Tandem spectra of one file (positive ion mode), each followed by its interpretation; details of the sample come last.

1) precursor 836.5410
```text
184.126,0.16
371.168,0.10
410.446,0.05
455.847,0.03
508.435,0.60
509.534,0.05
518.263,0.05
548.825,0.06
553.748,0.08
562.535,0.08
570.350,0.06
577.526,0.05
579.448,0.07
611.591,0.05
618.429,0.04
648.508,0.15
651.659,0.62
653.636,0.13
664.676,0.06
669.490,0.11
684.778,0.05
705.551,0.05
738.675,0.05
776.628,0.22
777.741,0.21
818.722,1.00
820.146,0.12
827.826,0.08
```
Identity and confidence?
Tentative composition C46H79NO10P+. A better scan would help confirm this. Much of the strong signal is not assigned to this ion. Retention 48.7 min.

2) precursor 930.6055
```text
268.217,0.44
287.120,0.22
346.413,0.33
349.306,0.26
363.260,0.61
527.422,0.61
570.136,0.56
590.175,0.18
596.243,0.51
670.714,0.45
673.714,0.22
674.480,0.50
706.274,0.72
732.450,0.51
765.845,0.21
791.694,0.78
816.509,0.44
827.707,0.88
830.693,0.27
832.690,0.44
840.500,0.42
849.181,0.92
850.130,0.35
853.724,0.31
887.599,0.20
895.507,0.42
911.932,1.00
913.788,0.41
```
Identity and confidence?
Tentative composition C49H89NO13P+. Another ion of the same compound would help confirm this. Retention 48.8 min.

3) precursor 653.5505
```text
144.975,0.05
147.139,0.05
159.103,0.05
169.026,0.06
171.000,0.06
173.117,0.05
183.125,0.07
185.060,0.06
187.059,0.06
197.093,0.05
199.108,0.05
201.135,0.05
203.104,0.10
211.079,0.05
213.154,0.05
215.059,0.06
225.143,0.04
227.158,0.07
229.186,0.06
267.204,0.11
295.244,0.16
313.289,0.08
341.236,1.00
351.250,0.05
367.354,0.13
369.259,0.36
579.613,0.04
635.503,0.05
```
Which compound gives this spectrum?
Ion formula C43H73O4+; adduct and structure open. A better scan would help confirm this. Much of the strong signal is not assigned to this ion. Retention 48.8 min.

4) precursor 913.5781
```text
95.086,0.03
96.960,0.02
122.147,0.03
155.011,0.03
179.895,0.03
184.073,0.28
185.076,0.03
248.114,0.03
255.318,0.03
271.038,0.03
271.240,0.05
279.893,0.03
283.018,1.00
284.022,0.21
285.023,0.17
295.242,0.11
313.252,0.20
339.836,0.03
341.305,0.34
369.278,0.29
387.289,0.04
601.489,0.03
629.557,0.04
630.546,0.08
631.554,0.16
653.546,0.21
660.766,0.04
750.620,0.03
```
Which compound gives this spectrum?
Tentative composition C49H86O13P+. Estimated probability 0.75. Retention 48.8 min.
Fragment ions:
  184.073: C9H12O4+•
  271.240: C20H31+
  295.242: C22H31+
  313.252: C22H33O+
  341.305: C21H41O3+
  387.289: C25H39O3+
  653.546: C36H78O7P+

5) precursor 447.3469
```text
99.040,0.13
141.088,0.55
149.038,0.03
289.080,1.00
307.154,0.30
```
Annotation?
Tentative composition C28H47O4+. A better scan would help confirm this. Much of the strong signal is not assigned to this ion. Retention 49.1 min.

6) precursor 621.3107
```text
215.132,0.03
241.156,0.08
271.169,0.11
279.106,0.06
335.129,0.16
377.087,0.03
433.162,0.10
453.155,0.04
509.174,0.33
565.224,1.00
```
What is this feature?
Ion formula C33H51O7P2+; adduct and structure open. A better scan would help confirm this. Much of the strong signal is not assigned to this ion. Retention 49.1 min.

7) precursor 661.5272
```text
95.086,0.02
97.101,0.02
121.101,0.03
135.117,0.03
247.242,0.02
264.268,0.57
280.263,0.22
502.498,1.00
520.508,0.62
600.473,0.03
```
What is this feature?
Probably PE-Cer 34:1;O2, C36H73N2O6P, as [M+H]+. Estimated probability 0.83. Retention 49.2 min.
Fragment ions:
  264.268: C18H34N+
  280.263: C18H34NO+
  502.498: C34H64NO+ (C2H10NO5P lost)
  520.508: C34H66NO2+ (C2H8NO4P lost)

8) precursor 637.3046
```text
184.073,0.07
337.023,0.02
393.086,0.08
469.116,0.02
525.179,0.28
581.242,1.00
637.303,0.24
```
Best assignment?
Tentatively CC(C)(C)c1ccc(OP2(=O)OCC3(CO2)COP(=O)(Oc2ccc(C(C)(C)C)cc2C(C)(C)C)OC3)c(C(C)(C)C)c1 (C33H50O8P2, [M+H]+). A better scan would help confirm this. Estimated probability 0.51. Retention 49.2 min.
Fragment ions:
  393.086: C15H23O8P2+
  525.179: C25H35O8P2+ (C8H16 lost)
  581.242: C29H43O8P2+ (C4H8 lost)
  637.303: C33H51O8P2+ (precursor)
Possible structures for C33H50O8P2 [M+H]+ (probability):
  CC(C)(C)c1ccc(OP2(=O)OCC3(CO2)COP(=O)(Oc2ccc(C(C)(C)C)cc2C(C)(C)C)OC3)c(C(C)(C)C)c1: 51%
  none of these: 49%

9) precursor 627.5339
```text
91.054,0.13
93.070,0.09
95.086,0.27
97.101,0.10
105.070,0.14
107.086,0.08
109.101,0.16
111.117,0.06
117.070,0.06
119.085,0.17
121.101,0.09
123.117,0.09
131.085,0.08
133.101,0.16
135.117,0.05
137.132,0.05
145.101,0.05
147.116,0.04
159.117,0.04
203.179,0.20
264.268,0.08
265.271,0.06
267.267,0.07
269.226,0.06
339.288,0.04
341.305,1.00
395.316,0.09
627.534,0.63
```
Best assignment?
Tentative composition C41H71O4+. Retention 49.2 min.
Fragment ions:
  91.054: C7H7+
  93.070: C7H9+
  95.086: C7H11+
  97.101: C7H13+
  105.070: C8H9+
  107.086: C8H11+
  109.101: C8H13+
  111.117: C8H15+
  117.070: C9H9+
  119.085: C9H11+
  121.101: C9H13+
  123.117: C9H15+
  131.085: C10H11+
  133.101: C10H13+
  135.117: C10H15+
  137.132: C10H17+
  145.101: C11H13+
  147.116: C11H15+
  203.179: C15H23+
  267.267: C18H35O+
  269.226: C20H29+
  341.305: C21H41O3+
  395.316: C24H43O4+
  627.534: C41H71O4+ (precursor)

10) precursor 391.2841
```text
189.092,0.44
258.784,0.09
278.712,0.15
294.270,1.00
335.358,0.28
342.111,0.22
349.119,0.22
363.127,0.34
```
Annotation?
Tentative composition C24H39O4+. A better scan would help confirm this. Much of the strong signal is not assigned to this ion. Retention 49.2 min.

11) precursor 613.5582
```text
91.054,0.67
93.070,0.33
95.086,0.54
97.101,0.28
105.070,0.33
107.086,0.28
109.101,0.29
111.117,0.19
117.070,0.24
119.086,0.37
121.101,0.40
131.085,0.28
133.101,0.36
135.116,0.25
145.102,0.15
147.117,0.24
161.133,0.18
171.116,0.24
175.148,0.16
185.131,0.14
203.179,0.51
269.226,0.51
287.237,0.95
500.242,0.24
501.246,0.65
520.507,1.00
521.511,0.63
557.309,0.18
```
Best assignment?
Tentative composition C41H73O3+. Estimated probability 0.68. Retention 49.3 min.
Fragment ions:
  91.054: C7H7+
  93.070: C7H9+
  95.086: C7H11+
  97.101: C7H13+
  105.070: C8H9+
  107.086: C8H11+
  109.101: C8H13+
  111.117: C8H15+
  117.070: C9H9+
  119.086: C9H11+
  121.101: C9H13+
  131.085: C10H11+
  133.101: C10H13+
  135.116: C10H15+
  145.102: C11H13+
  147.117: C11H15+
  161.133: C12H17+
  171.116: C13H15+
  175.148: C13H19+
  203.179: C15H23+
  269.226: C20H29+
  287.237: C20H31O+
Possible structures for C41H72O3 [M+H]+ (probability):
  CCCCCC=CCC=CCC=CCC=CCCCC(=O)OC(=O)CCCCCCCCCCCCCCCCCCCC (in silico): 9%
  CCCCCC=CCC=CCC=CCC=CCCCC(=O)OCC(=O)CCCCCCCCCCCCCCCCCCC (in silico): 3%
  CCCCCC=CCC=CCC=CCC=CCCCC(=O)OCCCCCCCCCCCCCCCCCCCCC=O (in silico): 3%
  none of these: 85%

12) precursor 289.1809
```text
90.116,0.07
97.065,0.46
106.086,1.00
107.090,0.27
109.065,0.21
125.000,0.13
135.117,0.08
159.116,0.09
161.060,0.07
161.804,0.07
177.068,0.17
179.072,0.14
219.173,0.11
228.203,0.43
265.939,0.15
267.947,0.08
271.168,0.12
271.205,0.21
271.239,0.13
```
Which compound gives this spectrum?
Low-mass fragments fit 159.116 C12H15+, 135.117 C10H15+, 109.065 C7H9O+, 97.065 C6H9O+. No confident formula. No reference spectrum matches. Retention 49.3 min.

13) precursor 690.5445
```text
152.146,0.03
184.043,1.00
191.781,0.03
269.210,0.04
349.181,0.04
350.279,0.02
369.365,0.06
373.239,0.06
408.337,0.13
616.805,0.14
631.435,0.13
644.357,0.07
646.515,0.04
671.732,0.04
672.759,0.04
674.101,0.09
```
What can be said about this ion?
Tentative composition C38H77NO7P+. Estimated probability 0.55. Retention 49.5 min.

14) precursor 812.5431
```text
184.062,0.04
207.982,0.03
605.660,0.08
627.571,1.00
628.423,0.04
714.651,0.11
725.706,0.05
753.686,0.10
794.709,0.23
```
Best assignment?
Tentative composition C44H79NO10P+. Retention 49.5 min.
Fragment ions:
  627.571: C42H75O3+ (C2H4NO7P lost)

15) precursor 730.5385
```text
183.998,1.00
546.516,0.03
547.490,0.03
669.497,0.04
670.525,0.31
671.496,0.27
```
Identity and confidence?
Tentative composition C40H77NO8P+. A better scan would help confirm this. Much of the strong signal is not assigned to this ion. Retention 49.5 min.

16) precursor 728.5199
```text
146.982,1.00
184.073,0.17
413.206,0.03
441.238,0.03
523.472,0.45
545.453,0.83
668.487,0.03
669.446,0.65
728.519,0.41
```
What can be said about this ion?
C38H76NNaO8P+; most likely C38H76NO8P as [M+Na]+. No structure assigned. Class: Glycerophospholipids. Estimated probability 0.90. Retention 49.6 min.
Fragment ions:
  146.982: C2H5NaO4P+
  669.446: C35H67NaO8P+ (C3H9N lost)
  728.519: C38H76NNaO8P+ (precursor)

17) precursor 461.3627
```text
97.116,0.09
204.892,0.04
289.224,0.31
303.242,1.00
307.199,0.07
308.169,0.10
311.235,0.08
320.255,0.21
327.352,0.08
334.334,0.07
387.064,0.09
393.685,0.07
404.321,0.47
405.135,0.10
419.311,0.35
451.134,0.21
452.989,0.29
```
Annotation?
Tentative composition C29H49O4+. A better scan would help confirm this. Retention 49.6 min.

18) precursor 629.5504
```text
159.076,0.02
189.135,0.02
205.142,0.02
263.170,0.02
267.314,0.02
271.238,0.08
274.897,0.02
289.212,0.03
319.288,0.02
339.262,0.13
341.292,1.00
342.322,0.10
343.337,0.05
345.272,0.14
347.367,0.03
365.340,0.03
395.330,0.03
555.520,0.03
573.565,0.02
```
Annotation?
Tentative composition C41H73O4+. Much of the strong signal is not assigned to this ion. Retention 49.6 min.

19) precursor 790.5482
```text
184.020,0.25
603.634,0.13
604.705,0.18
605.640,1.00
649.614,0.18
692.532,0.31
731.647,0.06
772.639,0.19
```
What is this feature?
Tentative composition C42H79NO10P+. The selected precursor is its M+2 isotope peak. Retention 49.6 min.

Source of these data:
Species: Homo sapiens
Instrument: LTQ Orbitrap Velos
Study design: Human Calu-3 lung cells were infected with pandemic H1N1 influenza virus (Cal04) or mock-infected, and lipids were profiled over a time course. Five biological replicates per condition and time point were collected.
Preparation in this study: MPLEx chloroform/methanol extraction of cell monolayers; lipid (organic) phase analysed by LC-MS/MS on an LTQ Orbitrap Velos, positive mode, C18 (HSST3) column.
This injection: extract: MPLEx chloroform/methanol, organic phase (lipids); time: 36 h; method: lipidomics LC-MS/MS, positive mode, C18 column, LTQ Orbitrap Velos; treatment: pandemic H1N1 influenza virus (Cal04); strain: Calu-3; material: cultured lung cells, lipid extract
Data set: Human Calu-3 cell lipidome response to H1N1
Keywords: omics, lipidomics, H7N9
Repository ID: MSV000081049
